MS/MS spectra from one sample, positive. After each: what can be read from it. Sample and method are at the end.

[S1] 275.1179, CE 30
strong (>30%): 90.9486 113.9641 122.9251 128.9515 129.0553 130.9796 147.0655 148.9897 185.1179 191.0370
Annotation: Probably not a sample metabolite as such: iron adduct ion, FeC11H25NO3+. Estimated probability 0.91. Retention time: 31.4 min.

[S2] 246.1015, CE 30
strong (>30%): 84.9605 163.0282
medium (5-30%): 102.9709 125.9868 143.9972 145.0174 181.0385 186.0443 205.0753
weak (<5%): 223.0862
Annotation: Probably not a sample metabolite as such: calcium adduct ion, CaC9H20NO4+. Estimated probability 0.85. Retention time: 31.3 min.

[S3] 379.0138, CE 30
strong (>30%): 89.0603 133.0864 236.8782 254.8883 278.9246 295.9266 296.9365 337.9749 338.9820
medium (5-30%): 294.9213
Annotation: Likely inorganic or metal-containing ion. Estimated probability 0.80. Retention time: 31.3 min.

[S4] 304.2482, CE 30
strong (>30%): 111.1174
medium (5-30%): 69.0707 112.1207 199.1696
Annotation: Likely 2,2,4-Trimethyl-1,3-pentadienol diisobutyrate, CC(C)C(=O)OCC(C)(C)C(OC(=O)C(C)C)C(C)C (C16H30O4, [M+NH4]+). Likely class: Carboxylic acids and derivatives. Estimated probability 0.87. Retention time: 31.5 min.
Candidates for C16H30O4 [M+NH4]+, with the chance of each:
2,2,4-Trimethyl-1,3-pentadienol diisobutyrate, CC(C)C(=O)OCC(C)(C)C(OC(=O)C(C)C)C(C)C (0.87)
(3-butanoyloxy-2,2,4-trimethylpentyl) butanoate, CCCC(=O)OCC(C)(C)C(OC(=O)CCC)C(C)C (0.04)
something else (0.09)
Fragment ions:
69.0707 C5H9+
111.1174 C8H15+
199.1696 C12H23O2+

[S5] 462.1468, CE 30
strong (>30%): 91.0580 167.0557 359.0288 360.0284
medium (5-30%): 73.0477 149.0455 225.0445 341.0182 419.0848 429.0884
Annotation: Likely siloxane background ion. Estimated probability 0.95. Retention time: 31.3 min.

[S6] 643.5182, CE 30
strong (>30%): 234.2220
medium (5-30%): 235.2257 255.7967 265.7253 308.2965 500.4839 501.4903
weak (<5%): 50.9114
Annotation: Formula candidates: C36H72N2O5P+ (score 0.33, explains 65%). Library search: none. Retention time: 31.5 min.

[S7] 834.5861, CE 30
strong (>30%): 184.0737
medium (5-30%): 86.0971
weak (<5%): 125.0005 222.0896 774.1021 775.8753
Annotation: Tentatively the lipid PC 36:2;O3 (C44H84NO11P, [M+H]+). Estimated probability 0.51. Retention time: 31.5 min.
Fragment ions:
86.0971 C5H12N+
184.0737 C5H15NO4P+

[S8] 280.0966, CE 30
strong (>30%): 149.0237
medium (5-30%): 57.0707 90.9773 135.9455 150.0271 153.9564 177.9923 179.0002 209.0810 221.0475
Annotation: Formula candidates: C17H14NO3+ (score 0.37, explains 35%). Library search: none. Retention time: 31.4 min.

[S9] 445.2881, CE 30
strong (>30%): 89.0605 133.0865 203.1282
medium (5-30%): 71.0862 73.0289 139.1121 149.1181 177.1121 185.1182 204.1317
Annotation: No confident formula. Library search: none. The spectrum may be mixed. Retention time: 31.1 min.

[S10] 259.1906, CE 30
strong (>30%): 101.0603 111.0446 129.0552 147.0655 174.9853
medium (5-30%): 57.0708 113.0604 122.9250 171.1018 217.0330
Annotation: Tentatively dibutyladipate, CCCCOC(=O)CCCCC(=O)OCCCC (C14H26O4, [M+H]+). Estimated probability 0.55. Retention time: 31.2 min.
Candidates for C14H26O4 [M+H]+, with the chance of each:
dibutyladipate, CCCCOC(=O)CCCCC(=O)OCCCC (0.55)
Diisobutyl adipate, CC(C)COC(=O)CCCCC(=O)OCC(C)C (0.19)
something else (0.26)
Fragment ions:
57.0708 C4H9+
101.0603 C5H9O2+
111.0446 C6H7O2+
113.0604 C6H9O2+
129.0552 C6H9O3+
147.0655 C6H11O4+
171.1018 C9H15O3+

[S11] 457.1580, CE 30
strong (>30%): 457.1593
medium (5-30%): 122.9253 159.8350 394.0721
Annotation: Ion formula probably C21H26N2NaO8+. Another ion of the same compound would help confirm this. Retention time: 31.3 min.

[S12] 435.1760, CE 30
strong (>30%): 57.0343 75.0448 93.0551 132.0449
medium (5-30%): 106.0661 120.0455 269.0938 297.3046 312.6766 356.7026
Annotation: Ion formula probably C21H27N2O8+. Estimated probability 0.63. Retention time: 31.5 min.
Candidates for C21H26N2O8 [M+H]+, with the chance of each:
O=C(Nc1ccc(Cc2ccc(NC(=O)OCC(O)CO)cc2)cc1)OCC(O)CO (in silico) (0.18)
something else (0.82)
Fragment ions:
57.0343 C3H5O+
75.0448 C3H7O2+
93.0551 C3H9O3+
106.0661 C7H8N+
120.0455 C7H6NO+
132.0449 C8H6NO+
269.0938 C15H13N2O3+

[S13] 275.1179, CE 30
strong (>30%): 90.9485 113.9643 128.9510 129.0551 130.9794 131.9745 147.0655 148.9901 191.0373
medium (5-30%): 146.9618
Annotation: Probably not a sample metabolite as such: iron adduct ion, FeC11H25NO3+. Estimated probability 0.91. Retention time: 31.1 min.

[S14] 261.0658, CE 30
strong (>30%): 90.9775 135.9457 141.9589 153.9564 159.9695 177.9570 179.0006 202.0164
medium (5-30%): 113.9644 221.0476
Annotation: Probably not a sample metabolite as such: iron adduct ion, FeC9H19NO4+. Estimated probability 0.83. Retention time: 31.3 min.

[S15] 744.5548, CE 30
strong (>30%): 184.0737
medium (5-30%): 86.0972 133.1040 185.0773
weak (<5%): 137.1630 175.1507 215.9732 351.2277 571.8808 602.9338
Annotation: Ion formula probably C41H79NO8P+. This scan alone may not settle the call. Estimated probability 0.89. Retention time: 31.4 min.
Fragment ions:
86.0972 C5H12N+
184.0737 C5H15NO4P+

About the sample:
Study organism: Reticulitermes speratus
MS platform: Q Exactive
Sample metadata: organism: Reticulitermes speratus; isolate: SMC_MT548; tissue: Soldier midgut content
Accession: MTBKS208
